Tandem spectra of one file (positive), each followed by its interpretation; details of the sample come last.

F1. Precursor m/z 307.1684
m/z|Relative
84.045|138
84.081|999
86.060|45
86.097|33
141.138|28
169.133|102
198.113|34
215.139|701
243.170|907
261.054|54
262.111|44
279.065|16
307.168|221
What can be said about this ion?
Formula candidates: C13H27N2O4S+ (score 0.71, explains 93%). Top candidate: [M+H]+ of C13H26N2O4S. If C13H27N2O4S+: fragments: 262.111 C11H20NO4S+, 243.170 C12H23N2O3+, 215.139 C10H19N2O3+, 169.133 C9H17N2O+, 86.060 C4H8NO+, 84.081 C5H10N+, 84.045 C4H6NO+. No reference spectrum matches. RT 65 s.

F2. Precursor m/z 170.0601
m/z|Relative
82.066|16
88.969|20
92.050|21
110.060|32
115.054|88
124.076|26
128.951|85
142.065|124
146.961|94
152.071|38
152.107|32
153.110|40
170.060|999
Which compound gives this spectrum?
Composition C11H8NO+; not identified further. RT 70 s.

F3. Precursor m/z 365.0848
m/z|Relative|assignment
117.878|50|
124.040|38|
156.845|42|
185.042|712|C6H10NaO5+
203.032|84|C9H8NaO4+
286.969|44|
291.331|54|
365.084|999|C15H18NaO9+ (precursor)
Which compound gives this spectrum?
Ion formula probably C15H18NaO9+. Confidence 0.82. RT 81 s.
Structure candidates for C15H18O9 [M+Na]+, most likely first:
  Caffeic acid 3-glucoside, O=C(O)C=Cc1ccc(O)c(OC2OC(CO)C(O)C(O)C2O)c1 12%
  O=C(O)C(=Cc1ccc(O)cc1)OC1OC(CO)C(O)C(O)C1O 3%
  not listed 85%

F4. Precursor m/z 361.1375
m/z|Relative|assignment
86.096|21|C5H12N+
132.042|31|C6H7NNaO+
163.039|31|C9H7O3+
164.042|75|
169.001|15|
179.055|17|C6H11O6+
181.049|19|C9H9O4+
191.055|200|C7H11O6+
191.906|15|
193.059|17|
227.198|15|
301.117|88|C14H18N2NaO4+ (loss of C2H4O2)
343.126|157|C16H20N2NaO5+ (loss of H2O)
361.138|999|C16H22N2NaO6+ (precursor)
Annotation?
Ion formula probably C16H22N2NaO6+. Confidence 0.51. RT 82 s.

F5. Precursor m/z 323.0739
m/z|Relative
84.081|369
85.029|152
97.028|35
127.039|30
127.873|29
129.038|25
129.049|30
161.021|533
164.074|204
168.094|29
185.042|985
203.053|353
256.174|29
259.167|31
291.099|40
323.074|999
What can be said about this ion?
Mass differences fit C6H10O5 to 161.021. By mass alone: 85.029 C4H5O2+, 84.081 C5H10N+. Possible markers: 84.081 (lysine or pipecolate immonium). No confident formula. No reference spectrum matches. RT 85 s.

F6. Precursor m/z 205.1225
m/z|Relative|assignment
91.054|67|C7H7+
93.070|416|C7H9+
95.049|10|
103.054|11|
118.065|27|
121.065|999|C8H9O+ (loss of C5H8O)
131.086|10|
144.081|30|
146.060|191|
159.092|19|
159.117|41|C12H15+ (loss of CH2O2)
163.112|11|
170.060|10|
188.071|219|
205.122|154|C13H17O2+ (precursor)
Best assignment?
Composition C13H17O2+; not identified further. A better scan would help confirm this. Confidence 0.98. RT 86 s.

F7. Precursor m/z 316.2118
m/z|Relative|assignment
84.081|26|
85.065|36|
99.044|59|C5H7O2+
102.091|29|
115.039|70|C5H7O3+
123.116|21|
136.076|18|
154.086|101|C8H12NO2+
159.065|240|C7H11O4+
176.091|190|C7H14NO4+
216.123|905|C10H18NO4+
223.860|18|
310.829|16|
316.212|999|C16H30NO5+ (precursor)
What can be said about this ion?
Tentatively COC(=O)CCC(=O)OCCN1C(C)(C)CC(O)CC1(C)C (C16H29NO5, [M+H]+). Confidence 0.65. RT 89 s.
Structure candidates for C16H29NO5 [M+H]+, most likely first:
  COC(=O)CCC(=O)OCCN1C(C)(C)CC(O)CC1(C)C 65%
  C=C(CC(=O)OC)OOCCN1C(C)(C)CC(O)CC1(C)C 6%
  COC(=O)CCC(=O)OCCN1C(C)(C)CCC(O)C1(C)C 3%
  not listed 26%

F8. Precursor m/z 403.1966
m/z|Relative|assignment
83.049|55|C5H7O+
85.028|23|
91.054|38|
93.070|260|C7H9+
95.086|27|
121.065|999|C8H9O+
127.075|71|C7H11O2+
137.096|34|
139.075|31|
149.096|38|
155.107|78|C9H15O2+
159.117|119|C12H15+
163.112|26|
175.112|26|
177.127|38|
187.112|56|C13H15O+
205.122|507|C13H17O2+
223.133|140|C13H19O3+
What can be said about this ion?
Likely formula C19H30O9 ([M+H]+, ion C19H31O9+). Confidence 0.84. RT 89 s.

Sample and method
Source: Cucumis melo (melon)
MS platform: Q Exactive
Study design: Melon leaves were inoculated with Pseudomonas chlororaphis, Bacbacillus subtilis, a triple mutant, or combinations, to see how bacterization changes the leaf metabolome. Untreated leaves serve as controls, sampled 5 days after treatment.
Sample: time: 5 days; treatment: Pseudomonas chlororaphis 1606 alone; material: leaves
Data set: bacterized leaves
MassIVE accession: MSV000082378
